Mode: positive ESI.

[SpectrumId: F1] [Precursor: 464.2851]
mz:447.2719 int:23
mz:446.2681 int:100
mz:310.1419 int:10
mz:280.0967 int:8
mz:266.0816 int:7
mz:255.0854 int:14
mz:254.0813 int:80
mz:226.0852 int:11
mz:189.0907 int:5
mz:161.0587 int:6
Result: Best ion formula, uncertain: C29H38NO4+. Confidence 0.61. Retention 8.5 min.
Peaks: 161.0587 C10H9O2+ | 189.0907 C12H13O2+ | 226.0852 C14H12NO2+ | 254.0813 C15H12NO3+ | 266.0816 C16H12NO3+ | 280.0967 C17H14NO3+ | 310.1419 C19H20NO3+ | 446.2681 C29H36NO3+

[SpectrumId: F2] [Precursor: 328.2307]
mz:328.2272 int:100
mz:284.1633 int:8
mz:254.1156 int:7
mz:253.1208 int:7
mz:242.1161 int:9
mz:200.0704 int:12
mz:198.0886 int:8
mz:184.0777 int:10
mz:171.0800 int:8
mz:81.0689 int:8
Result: Best ion formula, uncertain: C21H30NO2+. Retention 8.2 min.

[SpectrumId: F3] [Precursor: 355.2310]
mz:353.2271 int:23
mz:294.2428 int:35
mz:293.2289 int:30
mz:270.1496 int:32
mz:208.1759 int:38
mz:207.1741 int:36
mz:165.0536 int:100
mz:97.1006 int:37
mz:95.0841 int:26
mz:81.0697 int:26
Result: Best ion formula, uncertain: C23H31O3+. Retention 8.5 min.

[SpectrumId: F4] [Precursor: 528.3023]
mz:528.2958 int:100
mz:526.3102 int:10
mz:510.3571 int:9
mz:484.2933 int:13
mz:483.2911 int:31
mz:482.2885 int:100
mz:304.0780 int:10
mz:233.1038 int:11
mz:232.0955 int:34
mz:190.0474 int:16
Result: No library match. Formula: undetermined. Precursor loses CH2O2 to 482.2885. Retention 8.5 min.

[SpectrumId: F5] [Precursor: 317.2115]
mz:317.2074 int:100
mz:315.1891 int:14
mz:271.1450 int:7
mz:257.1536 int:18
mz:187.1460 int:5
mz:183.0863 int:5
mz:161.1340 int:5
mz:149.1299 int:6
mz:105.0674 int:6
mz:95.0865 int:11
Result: Ion formula C18H30NaO3+; adduct and structure open. This ion alone may not settle the call. Retention 8.4 min.

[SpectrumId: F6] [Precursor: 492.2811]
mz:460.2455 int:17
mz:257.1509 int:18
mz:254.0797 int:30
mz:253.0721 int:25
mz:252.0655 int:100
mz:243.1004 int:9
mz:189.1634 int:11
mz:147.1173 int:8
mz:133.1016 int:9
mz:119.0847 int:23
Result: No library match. Formula: undetermined. By mass alone: 147.1173 C11H15+, 119.0847 C9H11+. Retention 8.3 min.

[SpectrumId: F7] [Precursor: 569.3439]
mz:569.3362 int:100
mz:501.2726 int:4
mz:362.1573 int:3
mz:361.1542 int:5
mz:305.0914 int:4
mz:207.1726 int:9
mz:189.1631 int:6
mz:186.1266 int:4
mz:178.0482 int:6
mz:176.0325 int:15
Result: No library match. Formula: undetermined. Precursor loses C5H8 to 501.2726. Retention 8.2 min.

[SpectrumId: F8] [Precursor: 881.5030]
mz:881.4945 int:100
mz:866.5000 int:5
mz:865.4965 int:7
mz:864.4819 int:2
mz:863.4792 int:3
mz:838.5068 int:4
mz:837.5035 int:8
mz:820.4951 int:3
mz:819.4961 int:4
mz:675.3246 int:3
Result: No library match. Formula: undetermined. Precursor loses H2O to 863.4792, CO2 to 837.5035. Retention 8.3 min.

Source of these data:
Source: Stachybotrys
MS platform: Xevo G2 Q-Tof
Treatment: SAHA (HDAC inhibitor)
Data set: Stachybotrys at
Keywords: spirolactans
